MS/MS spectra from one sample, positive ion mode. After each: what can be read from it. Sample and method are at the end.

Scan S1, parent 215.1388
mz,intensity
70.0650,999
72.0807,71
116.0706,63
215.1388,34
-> Likely H-Pro-Val-OH, CC(C)C(NC(=O)C1CCCN1)C(=O)O or a close isomer (C10H18N2O3, [M+H]+). Estimated probability 0.78. RT = 4.9 min Collision energy 50.
Peak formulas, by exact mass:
70.0650 C4H8N+ (C6H11NO3 lost)
72.0807 C4H10N+ (C6H9NO3 lost)
116.0706 C5H10NO2+ (C5H9NO lost)
215.1388 C10H19N2O3+ precursor
Ranked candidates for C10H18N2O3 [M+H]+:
H-Pro-Val-OH, CC(C)C(NC(=O)C1CCCN1)C(=O)O 0.78
none of these 0.22

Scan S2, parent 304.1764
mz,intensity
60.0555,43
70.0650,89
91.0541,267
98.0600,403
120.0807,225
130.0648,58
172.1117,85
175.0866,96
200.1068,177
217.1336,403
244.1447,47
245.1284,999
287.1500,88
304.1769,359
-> Likely N=C(N)NCCCC1NC(=O)C(Cc2ccccc2)NC1=O or a close isomer (C15H21N5O2, [M+H]+). Class: Carboxylic acids and derivatives. Estimated probability 0.77. RT = 4.9 min Collision energy 50.
Peak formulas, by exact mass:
70.0650 C4H8N+
91.0541 C7H7+
98.0600 C5H8NO+
120.0807 C8H10N+ (C7H12N4O2 lost)
130.0648 C9H8N+ (C6H14N4O2 lost)
172.1117 C12H14N+ (C3H8N4O2 lost)
175.0866 C10H11N2O+ (C5H11N3O lost)
200.1068 C13H14NO+ (C2H8N4O lost)
217.1336 C13H17N2O+ (C2H5N3O lost)
244.1447 C14H18N3O+ (CH4N2O lost)
245.1284 C14H17N2O2+ (CH5N3 lost)
287.1500 C15H19N4O2+ (NH3 lost)
304.1769 C15H22N5O2+ precursor
Ranked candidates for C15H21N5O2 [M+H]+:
N=C(N)NCCCC1NC(=O)C(Cc2ccccc2)NC1=O 0.77
none of these 0.23

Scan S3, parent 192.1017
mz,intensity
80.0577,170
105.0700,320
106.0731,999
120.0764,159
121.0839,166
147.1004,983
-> The ion is C11H14NO2+. This scan alone may not settle the call. Some main peaks are unassigned, so the spectrum may be mixed. RT = 4.9 min Collision energy 50.

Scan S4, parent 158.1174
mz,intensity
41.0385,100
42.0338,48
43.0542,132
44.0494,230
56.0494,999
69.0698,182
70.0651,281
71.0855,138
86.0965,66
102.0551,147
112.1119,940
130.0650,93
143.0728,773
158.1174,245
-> Ion C8H16NO2+, likely [M+H]+ of C8H15NO2; structure open. Class: Carboxylic acids and derivatives. Estimated probability 0.73. RT = 4.9 min Collision energy 50.
Peak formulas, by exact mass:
41.0385 C3H5+ (C5H11NO2 lost)
42.0338 C2H4N+ (C6H12O2 lost)
43.0542 C3H7+ (C5H9NO2 lost)
44.0494 C2H6N+ (C6H10O2 lost)
56.0494 C3H6N+ (C5H10O2 lost)
69.0698 C5H9+ (C3H7NO2 lost)
70.0651 C4H8N+ (C4H8O2 lost)
71.0855 C5H11+ (C3H5NO2 lost)
86.0965 C5H12N+ (C3H4O2 lost)
102.0551 C4H8NO2+ (C4H8 lost)
112.1119 C7H14N+ (CH2O2 lost)
158.1174 C8H16NO2+ precursor

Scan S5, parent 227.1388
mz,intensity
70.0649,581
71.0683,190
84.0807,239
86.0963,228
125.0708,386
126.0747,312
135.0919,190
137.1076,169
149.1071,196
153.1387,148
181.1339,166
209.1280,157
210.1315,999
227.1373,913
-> Ion C11H19N2O3+, likely [M+H]+ of C11H18N2O3; structure open. Estimated probability 0.92. RT = 4.9 min Collision energy 50.
Peak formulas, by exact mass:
70.0649 C4H8N+ (C7H11NO3 lost)
84.0807 C5H10N+ (C6H9NO3 lost)
86.0963 C5H12N+ (C6H7NO3 lost)
125.0708 C6H9N2O+ (C5H10O2 lost)
135.0919 C8H11N2+ (C3H8O3 lost)
137.1076 C8H13N2+ (C3H6O3 lost)
149.1071 C9H13N2+ (C2H6O3 lost)
153.1387 C9H17N2+ (C2H2O3 lost)
181.1339 C10H17N2O+ (CH2O2 lost)
209.1280 C11H17N2O2+ (H2O lost)
227.1373 C11H19N2O3+ precursor

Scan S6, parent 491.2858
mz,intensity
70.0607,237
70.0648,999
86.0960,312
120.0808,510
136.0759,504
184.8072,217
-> Best ion formula, uncertain: C25H39N4O6+. The call may need more than this one scan. Estimated probability 0.82. RT = 4.9 min Collision energy 50.
Peak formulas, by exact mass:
70.0648 C4H8N+
86.0960 C5H12N+
120.0808 C8H10N+
136.0759 C8H10NO+

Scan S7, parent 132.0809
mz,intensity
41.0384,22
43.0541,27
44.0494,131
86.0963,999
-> Best ion formula, uncertain: C9H10N+. May be an in-source fragment. Some main peaks are unassigned, so the spectrum may be mixed. The spectrum may be mixed. RT = 4.9 min Collision energy 50.

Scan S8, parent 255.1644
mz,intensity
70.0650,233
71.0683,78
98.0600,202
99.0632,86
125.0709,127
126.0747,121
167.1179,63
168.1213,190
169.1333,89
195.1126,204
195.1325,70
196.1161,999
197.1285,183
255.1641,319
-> The ion is C11H20N5O2+. The selected precursor is its M+1 isotope peak. RT = 4.9 min Collision energy 50.

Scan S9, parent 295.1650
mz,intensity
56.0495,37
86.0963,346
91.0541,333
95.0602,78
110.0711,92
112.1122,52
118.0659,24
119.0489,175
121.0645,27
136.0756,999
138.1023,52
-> [M+H]+ of C15H22N2O4; a weak lead is H-Tyr-Ile-OH, CCC(C)C(NC(=O)C(N)Cc1ccc(O)cc1)C(=O)O or something close to it. Estimated probability 0.63. RT = 4.9 min Collision energy 50.
Peak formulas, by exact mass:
86.0963 C5H12N+
91.0541 C7H7+
95.0602 C5H7N2+
112.1122 C7H14N+ (C8H9NO4 lost)
119.0489 C8H7O+ (C7H16N2O3 lost)
136.0756 C8H10NO+ (C7H13NO3 lost)
Ranked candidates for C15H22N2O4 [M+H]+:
H-Tyr-Ile-OH, CCC(C)C(NC(=O)C(N)Cc1ccc(O)cc1)C(=O)O 0.26
H-Tyr-Leu-OH, CC(C)CC(NC(=O)C(N)Cc1ccc(O)cc1)C(=O)O 0.07
none of these 0.67

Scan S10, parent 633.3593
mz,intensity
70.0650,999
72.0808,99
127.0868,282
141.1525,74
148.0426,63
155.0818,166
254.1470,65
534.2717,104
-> Ion C31H49N6O8+, likely [M+H]+ of C31H48N6O8; structure open. Class: Polypeptides. Estimated probability 0.90. RT = 4.9 min Collision energy 50.
Peak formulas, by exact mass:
70.0650 C4H8N+
72.0808 C4H10N+
127.0868 C6H11N2O+
155.0818 C7H11N2O2+
534.2717 C29H36N5O5+ (C2H13NO3 lost)

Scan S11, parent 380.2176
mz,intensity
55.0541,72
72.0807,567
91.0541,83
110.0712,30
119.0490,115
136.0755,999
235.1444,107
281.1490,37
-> [M+H]+ of C19H29N3O5; a weak lead is Tyr-Val-Val, CC(C)C(NC(=O)C(NC(=O)C(N)Cc1ccc(O)cc1)C(C)C)C(=O)O or something close to it. Estimated probability 0.52. RT = 4.9 min Collision energy 50.
Peak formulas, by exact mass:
55.0541 C4H7+
72.0807 C4H10N+
91.0541 C7H7+
119.0490 C8H7O+
136.0755 C8H10NO+
235.1444 C13H19N2O2+ (C6H11NO3 lost)
Ranked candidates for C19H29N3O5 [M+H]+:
Val-tyr-val, CC(C)C(N)C(=O)NC(Cc1ccc(O)cc1)C(=O)NC(C(=O)O)C(C)C 0.23
Tyr-Val-Val, CC(C)C(NC(=O)C(NC(=O)C(N)Cc1ccc(O)cc1)C(C)C)C(=O)O 0.07
none of these 0.70

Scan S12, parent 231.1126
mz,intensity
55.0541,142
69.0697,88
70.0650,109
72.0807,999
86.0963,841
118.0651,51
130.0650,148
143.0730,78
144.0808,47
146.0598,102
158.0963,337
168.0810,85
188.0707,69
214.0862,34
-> [M+H]+ of C13H14N2O2, probably Tetrahydroharman-3-carboxylic acid, CC1NC(C(=O)O)Cc2c1[nH]c1ccccc21. Estimated probability 0.77. The spectrum may be mixed. RT = 5.0 min Collision energy 50.
Peak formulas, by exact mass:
55.0541 C4H7+ (C9H8N2O2 lost)
69.0697 C5H9+ (C8H6N2O2 lost)
70.0650 C4H8N+ (C9H7NO2 lost)
72.0807 C4H10N+ (C9H5NO2 lost)
118.0651 C8H8N+ (C5H7NO2 lost)
130.0650 C9H8N+ indolylmethyl (quinolinium)
144.0808 C10H10N+ (C3H5NO2 lost)
146.0598 C9H8NO+ (C4H7NO lost)
158.0963 C11H12N+ (C2H3NO2 lost)
168.0810 C12H10N+ (CH5NO2 lost)
188.0707 C11H10NO2+ (C2H5N lost)
Ranked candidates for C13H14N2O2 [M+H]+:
Tetrahydroharman-3-carboxylic acid, CC1NC(C(=O)O)Cc2c1[nH]c1ccccc21 0.77
CC1c2c([nH]c3ccccc23)CNC1C(=O)O 0.04
none of these 0.19

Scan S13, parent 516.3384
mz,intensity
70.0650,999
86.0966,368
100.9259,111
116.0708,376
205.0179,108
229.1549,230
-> By mass alone: 116.0708 C5H10NO2+, 86.0966 C5H12N+, 70.0650 C4H8N+. No confident formula. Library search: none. RT = 4.9 min Collision energy 50.

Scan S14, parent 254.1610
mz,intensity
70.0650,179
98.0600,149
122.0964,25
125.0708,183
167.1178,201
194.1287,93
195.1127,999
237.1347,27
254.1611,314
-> [M+H]+ of C11H19N5O2; a weak lead is Verpacamide A, NC(N)=NCCCC1NC(=O)C2CCCN2C1=O or something close to it. Estimated probability 0.60. RT = 4.9 min Collision energy 50.
Peak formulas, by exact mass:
70.0650 C4H8N+ (C7H12N4O2 lost)
98.0600 C5H8NO+ (C6H12N4O lost)
125.0708 C6H9N2O+ (C5H11N3O lost)
167.1178 C9H15N2O+ (C2H5N3O lost)
194.1287 C10H16N3O+ (CH4N2O lost)
195.1127 C10H15N2O2+ (CH5N3 lost)
254.1611 C11H20N5O2+ precursor
Ranked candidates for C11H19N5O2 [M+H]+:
Verpacamide A, NC(N)=NCCCC1NC(=O)C2CCCN2C1=O 0.60
none of these 0.40

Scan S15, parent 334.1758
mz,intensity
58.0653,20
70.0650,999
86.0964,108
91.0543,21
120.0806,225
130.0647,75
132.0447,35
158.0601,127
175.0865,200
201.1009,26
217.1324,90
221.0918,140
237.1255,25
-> [M+H]+ of C17H23N3O4; a weak lead is Pro-Phe-Ala, CC(NC(=O)C(Cc1ccccc1)NC(=O)C1CCCN1)C(=O)O or something close to it. Estimated probability 0.68. RT = 4.9 min Collision energy 50.
Peak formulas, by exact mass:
70.0650 C4H8N+
86.0964 C5H12N+
120.0806 C8H10N+
130.0647 C9H8N+
158.0601 C10H8NO+ (C7H16N2O3 lost)
175.0865 C10H11N2O+ (C7H13NO3 lost)
217.1324 C13H17N2O+ (C4H7NO3 lost)
221.0918 C11H13N2O3+ (C6H11NO lost)
Ranked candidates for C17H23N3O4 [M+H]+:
Pro-Phe-Ala, CC(NC(=O)C(Cc1ccccc1)NC(=O)C1CCCN1)C(=O)O 0.68
none of these 0.32

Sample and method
Sample origin: Escherichia coli
Mass spectrometer: Thermo Orbitrap Exploris 240
Sample metadata: strain: clinical isolate; time: 2 h; dose: 4x MIC; material: culture supernatant
Dataset: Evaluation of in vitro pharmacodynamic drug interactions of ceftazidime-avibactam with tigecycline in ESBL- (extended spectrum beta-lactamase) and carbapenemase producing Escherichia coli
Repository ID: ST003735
